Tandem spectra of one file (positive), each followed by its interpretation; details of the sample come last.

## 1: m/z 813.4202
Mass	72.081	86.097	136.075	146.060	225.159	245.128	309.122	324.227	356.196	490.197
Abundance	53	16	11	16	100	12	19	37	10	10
By mass alone: 136.075 C8H10NO+, 86.097 C5H12N+. Commonly read as 86.097 (leucine or isoleucine immonium), though other structures fit. No formula scored well. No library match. tR 5.7 min.

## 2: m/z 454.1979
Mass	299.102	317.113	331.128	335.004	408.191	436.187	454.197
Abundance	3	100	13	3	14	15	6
Mass differences fit H2O to 436.187, CH2O2 to 408.191. Ranked ion formulas (unconfirmed): C24H28N3O6+ (86% of fragment height). Top candidate: [M+H]+ of C24H27N3O6. Under C24H28N3O6+: fragments: 436.187 C24H26N3O5+, 408.191 C23H26N3O4+, 331.128 C17H19N2O5+, 317.113 C16H17N2O5+. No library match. tR 5.9 min.

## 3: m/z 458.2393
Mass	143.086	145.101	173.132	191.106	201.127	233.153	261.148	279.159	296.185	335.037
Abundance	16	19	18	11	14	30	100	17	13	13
Mass differences fit C6H10O5 to 296.185. By mass alone: 143.086 C11H11+. No formula scored well. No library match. tR 6.0 min.

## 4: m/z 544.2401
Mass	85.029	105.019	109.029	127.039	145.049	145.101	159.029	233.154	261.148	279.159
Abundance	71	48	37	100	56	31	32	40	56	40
Ion formula probably C25H38NO12+. A better scan would help confirm this. (p = 0.71). tR 6.1 min.
Annotated peaks: 85.029 C4H5O2+; 105.019 C3H5O4+; 109.029 C6H5O2+; 127.039 C6H7O3+; 145.049 C6H9O4+; 145.101 C11H13+; 159.029 C6H7O5+; 233.154 C15H21O2+; 261.148 C16H21O3+; 279.159 C16H23O4+

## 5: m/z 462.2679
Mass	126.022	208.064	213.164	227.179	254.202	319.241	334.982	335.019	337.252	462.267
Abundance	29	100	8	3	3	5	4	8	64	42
Ion formula probably C26H40NO4S+. (p = 0.76). tR 6.1 min.
Annotated peaks: 126.022 C2H8NO3S+; 208.064 C7H14NO4S+; 213.164 C16H21+; 319.241 C24H31+ (loss of C2H9NO4S); 337.252 C24H33O+ (loss of C2H7NO3S); 462.267 C26H40NO4S+ precursor

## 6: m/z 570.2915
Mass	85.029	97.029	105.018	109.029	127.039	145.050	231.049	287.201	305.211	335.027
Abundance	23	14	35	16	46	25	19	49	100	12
Ranked ion formulas (unconfirmed): C28H44NO11+ (72% of fragment height). Top candidate: [M+NH4]+ of C28H40O11. Under C28H44NO11+: peaks explained: 305.211 C19H29O3+, 287.201 C19H27O2+, 231.049 C9H11O7+, 145.050 C6H9O4+, 127.039 C6H7O3+, 109.029 C6H5O2+, 105.018 C3H5O4+, 97.029 C5H5O2+, 85.029 C4H5O2+. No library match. tR 6.5 min.

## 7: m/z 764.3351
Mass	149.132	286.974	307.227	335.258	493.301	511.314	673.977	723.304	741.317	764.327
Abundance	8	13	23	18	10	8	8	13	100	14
By mass alone: 149.132 C11H17+. No formula scored well. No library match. tR 6.6 min.

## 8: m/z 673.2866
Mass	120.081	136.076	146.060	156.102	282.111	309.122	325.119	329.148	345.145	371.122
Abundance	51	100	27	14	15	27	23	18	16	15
By mass alone: 156.102 C8H14NO2+, 136.076 C8H10NO+, 120.081 C8H10N+. Commonly read as 136.076 (tyrosine immonium), 120.081 (phenylalanine immonium), though other structures fit. No formula scored well. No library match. tR 6.9 min.

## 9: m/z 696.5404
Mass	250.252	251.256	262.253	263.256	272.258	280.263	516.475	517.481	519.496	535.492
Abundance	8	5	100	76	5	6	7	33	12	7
C40H74NO8+; most likely C40H73NO8 as [M+H]+. No structure assigned. tR 7.3 min.

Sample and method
Species: Dryopteris
MS platform: Orbitrap Fusion
Run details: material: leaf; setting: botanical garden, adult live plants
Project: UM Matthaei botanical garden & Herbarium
